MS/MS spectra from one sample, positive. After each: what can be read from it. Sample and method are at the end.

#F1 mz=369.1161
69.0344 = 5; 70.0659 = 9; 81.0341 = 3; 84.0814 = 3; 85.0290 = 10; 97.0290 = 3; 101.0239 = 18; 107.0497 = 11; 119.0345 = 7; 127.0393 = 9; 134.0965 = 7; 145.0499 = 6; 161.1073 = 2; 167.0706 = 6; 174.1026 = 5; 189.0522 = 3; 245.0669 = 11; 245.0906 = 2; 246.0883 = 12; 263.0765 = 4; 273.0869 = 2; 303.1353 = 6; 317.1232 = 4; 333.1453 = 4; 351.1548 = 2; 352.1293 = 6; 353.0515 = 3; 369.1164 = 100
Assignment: Mass differences fit C6H12O6 to 189.0522. Small ions: 145.0499 C6H9O4+, 134.0965 C9H12N+, 127.0393 C6H7O3+, 119.0345 C4H7O4+, 107.0497 C7H7O+, 101.0239 C4H5O3+, 97.0290 C5H5O2+, 85.0290 C4H5O2+, 84.0814 C5H10N+, 81.0341 C5H5O+, 70.0659 C4H8N+. Often a marker: 84.0814 (lysine or pipecolate immonium), 70.0659 (proline immonium); isomers are possible. It comes off at 5.4 min.

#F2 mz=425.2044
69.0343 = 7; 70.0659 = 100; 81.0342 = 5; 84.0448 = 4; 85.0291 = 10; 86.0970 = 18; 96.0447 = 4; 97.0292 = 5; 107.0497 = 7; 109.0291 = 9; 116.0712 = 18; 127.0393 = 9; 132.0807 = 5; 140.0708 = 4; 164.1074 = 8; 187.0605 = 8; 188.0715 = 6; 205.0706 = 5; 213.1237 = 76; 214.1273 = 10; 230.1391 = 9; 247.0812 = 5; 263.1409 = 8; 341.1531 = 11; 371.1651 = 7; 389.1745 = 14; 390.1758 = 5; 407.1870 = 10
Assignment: Small ions: 164.1074 C10H14NO+, 127.0393 C6H7O3+, 116.0712 C5H10NO2+, 109.0291 C6H5O2+, 107.0497 C7H7O+, 97.0292 C5H5O2+, 86.0970 C5H12N+, 85.0291 C4H5O2+, 81.0342 C5H5O+. Often a marker: 86.0970 (leucine or isoleucine immonium); isomers are possible. It comes off at 5.5 min.

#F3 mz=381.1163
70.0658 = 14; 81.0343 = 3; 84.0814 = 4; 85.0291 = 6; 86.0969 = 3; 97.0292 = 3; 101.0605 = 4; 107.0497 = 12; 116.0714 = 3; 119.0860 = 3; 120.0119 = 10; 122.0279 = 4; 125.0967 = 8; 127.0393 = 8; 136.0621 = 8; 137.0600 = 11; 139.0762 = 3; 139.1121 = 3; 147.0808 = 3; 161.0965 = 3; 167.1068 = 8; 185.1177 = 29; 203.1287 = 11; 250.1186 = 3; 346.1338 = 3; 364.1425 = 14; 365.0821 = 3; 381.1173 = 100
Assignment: Small ions: 161.0965 C11H13O+, 147.0808 C10H11O+, 139.1121 C9H15O+, 139.0762 C8H11O2+, 136.0621 C5H6N5+, 127.0393 C6H7O3+, 125.0967 C8H13O+, 119.0860 C9H11+, 116.0714 C5H10NO2+, 107.0497 C7H7O+, 101.0605 C5H9O2+, 97.0292 C5H5O2+, 86.0969 C5H12N+, 85.0291 C4H5O2+, 84.0814 C5H10N+, 81.0343 C5H5O+, 70.0658 C4H8N+. Often a marker: 136.0621 (protonated adenine), 70.0658 (proline immonium); isomers are possible. It comes off at 5.5 min.

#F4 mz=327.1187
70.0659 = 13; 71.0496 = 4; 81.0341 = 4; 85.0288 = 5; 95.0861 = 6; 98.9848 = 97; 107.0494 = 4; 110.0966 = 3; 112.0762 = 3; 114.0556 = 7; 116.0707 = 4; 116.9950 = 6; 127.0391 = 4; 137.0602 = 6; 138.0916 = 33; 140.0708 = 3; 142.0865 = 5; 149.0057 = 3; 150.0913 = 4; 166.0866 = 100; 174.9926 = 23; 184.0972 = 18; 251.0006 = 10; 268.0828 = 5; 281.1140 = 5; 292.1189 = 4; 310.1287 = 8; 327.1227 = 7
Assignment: Tentative composition C14H19N2O7+. This spectrum alone may not be enough to confirm it. It comes off at 5.4 min.
Annotated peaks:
- m/z 327.1227 C14H19N2O7+ precursor
- m/z 281.1140 C13H17N2O5+ (loss of CH2O2)
- m/z 268.0828 C12H14NO6+ (loss of C2H5NO)
- m/z 184.0972 C9H14NO3+
- m/z 166.0866 C9H12NO2+
- m/z 150.0913 C9H12NO+
- m/z 142.0865 C7H12NO2+
- m/z 138.0916 C8H12NO+
- m/z 137.0602 C8H9O2+
- m/z 127.0391 C6H7O3+
- m/z 114.0556 C5H8NO2+
- m/z 95.0861 C7H11+
- m/z 85.0288 C4H5O2+
- m/z 70.0659 C4H8N+

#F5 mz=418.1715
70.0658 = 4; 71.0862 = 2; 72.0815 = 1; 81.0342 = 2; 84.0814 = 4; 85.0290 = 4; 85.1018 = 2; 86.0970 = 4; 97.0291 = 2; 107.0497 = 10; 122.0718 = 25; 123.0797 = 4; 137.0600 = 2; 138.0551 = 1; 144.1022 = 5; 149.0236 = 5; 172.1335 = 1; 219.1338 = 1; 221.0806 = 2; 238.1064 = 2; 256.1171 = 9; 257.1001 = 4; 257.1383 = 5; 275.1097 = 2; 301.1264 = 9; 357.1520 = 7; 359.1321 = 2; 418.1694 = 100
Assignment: Small ions: 172.1335 C9H18NO2+, 149.0236 C8H5O3+, 144.1022 C7H14NO2+, 138.0551 C7H8NO2+, 122.0718 C6H8N3+, 107.0497 C7H7O+, 97.0291 C5H5O2+, 86.0970 C5H12N+, 85.1018 C6H13+, 85.0290 C4H5O2+, 84.0814 C5H10N+, 81.0342 C5H5O+, 72.0815 C4H10N+, 71.0862 C5H11+, 70.0658 C4H8N+. Often a marker: 149.0236 (phthalate), 86.0970 (leucine or isoleucine immonium), 70.0658 (proline immonium); isomers are possible. It comes off at 5.5 min.

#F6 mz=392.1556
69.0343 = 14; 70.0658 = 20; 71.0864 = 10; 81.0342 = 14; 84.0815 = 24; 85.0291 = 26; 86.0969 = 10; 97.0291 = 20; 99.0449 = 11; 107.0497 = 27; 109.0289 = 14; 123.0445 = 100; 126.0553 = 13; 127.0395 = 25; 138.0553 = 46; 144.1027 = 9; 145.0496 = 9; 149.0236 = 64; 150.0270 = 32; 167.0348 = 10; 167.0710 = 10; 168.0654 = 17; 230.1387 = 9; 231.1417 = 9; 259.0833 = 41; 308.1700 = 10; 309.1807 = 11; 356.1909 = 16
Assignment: Tentative composition C16H26NO10+. It comes off at 5.4 min.
Annotated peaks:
- m/z 259.0833 C11H15O7+
- m/z 230.1387 C11H20NO4+
- m/z 168.0654 C8H10NO3+
- m/z 167.0710 C9H11O3+
- m/z 167.0348 C8H7O4+
- m/z 149.0236 C8H5O3+
- m/z 145.0496 C6H9O4+
- m/z 127.0395 C6H7O3+
- m/z 123.0445 C7H7O2+
- m/z 109.0289 C6H5O2+
- m/z 107.0497 C7H7O+
- m/z 99.0449 C5H7O2+
- m/z 97.0291 C5H5O2+
- m/z 85.0291 C4H5O2+
- m/z 81.0342 C5H5O+
- m/z 71.0864 C5H11+
- m/z 69.0343 C4H5O+

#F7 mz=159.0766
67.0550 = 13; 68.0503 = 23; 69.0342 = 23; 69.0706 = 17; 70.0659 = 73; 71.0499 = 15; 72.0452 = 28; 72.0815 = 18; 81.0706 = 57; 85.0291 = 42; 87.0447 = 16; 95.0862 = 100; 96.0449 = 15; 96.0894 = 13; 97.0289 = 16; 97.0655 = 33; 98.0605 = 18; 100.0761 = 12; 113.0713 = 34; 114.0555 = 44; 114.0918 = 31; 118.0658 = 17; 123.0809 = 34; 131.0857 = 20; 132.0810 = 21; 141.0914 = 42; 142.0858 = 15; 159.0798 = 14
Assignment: C6H11N2O3+; most likely C6H10N2O3 as [M+H]+. No structure assigned. It comes off at 5.4 min.
Annotated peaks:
- m/z 114.0555 C5H8NO2+ (loss of CH3NO)
- m/z 113.0713 C5H9N2O+ (loss of CH2O2)
- m/z 100.0761 C5H10NO+ (loss of CHNO2)
- m/z 98.0605 C5H8NO+ (loss of CH3NO2)
- m/z 97.0289 C5H5O2+ (loss of CH6N2O)
- m/z 96.0449 C5H6NO+ (loss of CH5NO2)
- m/z 87.0447 C4H7O2+ (loss of C2H4N2O)
- m/z 85.0291 C4H5O2+ (loss of C2H6N2O)
- m/z 72.0815 C4H10N+ (loss of C2HNO3)
- m/z 72.0452 C3H6NO+ (loss of C3H5NO2)
- m/z 71.0499 C4H7O+ (loss of C2H4N2O2)
- m/z 70.0659 C4H8N+ (loss of C2H3NO3)
- m/z 69.0706 C5H9+ (loss of CH2N2O3)
- m/z 69.0342 C4H5O+ (loss of C2H6N2O2)
- m/z 68.0503 C4H6N+ (loss of C2H5NO3)
- m/z 67.0550 C5H7+ (loss of CH4N2O3)

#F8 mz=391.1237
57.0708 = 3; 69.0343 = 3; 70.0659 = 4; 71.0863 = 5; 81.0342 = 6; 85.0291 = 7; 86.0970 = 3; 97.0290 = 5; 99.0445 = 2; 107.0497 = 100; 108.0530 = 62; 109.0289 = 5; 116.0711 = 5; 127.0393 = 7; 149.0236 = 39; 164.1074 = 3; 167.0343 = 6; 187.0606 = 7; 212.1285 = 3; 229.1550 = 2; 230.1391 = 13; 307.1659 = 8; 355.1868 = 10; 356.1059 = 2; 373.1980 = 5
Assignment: Tentative composition C16H23O11+. A better scan would help confirm this. It comes off at 5.4 min.
Annotated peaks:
- m/z 187.0606 C8H11O5+
- m/z 167.0343 C8H7O4+
- m/z 149.0236 C8H5O3+
- m/z 127.0393 C6H7O3+
- m/z 109.0289 C6H5O2+
- m/z 107.0497 C7H7O+
- m/z 97.0290 C5H5O2+
- m/z 85.0291 C4H5O2+
- m/z 81.0342 C5H5O+
- m/z 71.0863 C5H11+

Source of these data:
Source: Cyrtopodium glutiniferum
Acquired on: Q Exactive Plus
Preparation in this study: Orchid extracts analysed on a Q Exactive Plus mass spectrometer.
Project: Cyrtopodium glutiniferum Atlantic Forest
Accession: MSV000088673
